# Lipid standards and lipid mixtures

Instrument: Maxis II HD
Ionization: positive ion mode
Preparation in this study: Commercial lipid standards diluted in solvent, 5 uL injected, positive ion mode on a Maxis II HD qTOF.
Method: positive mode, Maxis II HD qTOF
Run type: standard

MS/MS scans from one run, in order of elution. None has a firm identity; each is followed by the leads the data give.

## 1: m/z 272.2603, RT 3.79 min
strong (>30%): 224.2387 [C15H30N+ (CH4O2 lost)] 254.2486 [C16H32NO+ (H2O lost)]
medium (5-30%): 236.2390 [C16H30N+ (2 H2O lost)] 255.2524
weak (<5%): 79.0527 81.0693 82.0632 91.0551 95.0838 105.0451 107.0854 109.1009 225.2404 237.2388
Annotation?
A weak lead: SPB 16:1;O2, C16H33NO2, [M+H]+. Confidence 0.66.

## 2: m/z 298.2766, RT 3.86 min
strong (>30%): 79.0537 [C6H7+] 81.0692 [C6H9+] 82.0646 [C5H8N+] 91.0543 [C7H7+] 93.0696 [C7H9+] 95.0854 [C7H11+] 96.0813 [C6H10N+] 105.0451 280.2654 [C18H34NO+ (H2O lost)]
medium (5-30%): 80.0484 [C5H6N+] 83.0838 94.0657 [C6H8N+] 95.0495 [C6H7O+] 97.1036 105.0686 [C8H9+] 107.0836 108.0811 [C7H10N+] 109.1018 [C8H13+] 110.0987 250.2534 [C17H32N+ (CH4O2 lost)] 262.2548 [C18H32N+ (2 H2O lost)] 281.2666
Identity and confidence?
Composition C18H36NO2+; not identified further. This scan alone may not settle the call. Confidence 0.97.

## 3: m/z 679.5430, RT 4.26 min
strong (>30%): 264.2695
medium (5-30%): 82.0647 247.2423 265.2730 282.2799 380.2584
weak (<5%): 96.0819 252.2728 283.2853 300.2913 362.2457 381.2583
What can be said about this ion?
Ranked ion formulas (unconfirmed): C36H76N2O7P+ 0.27.
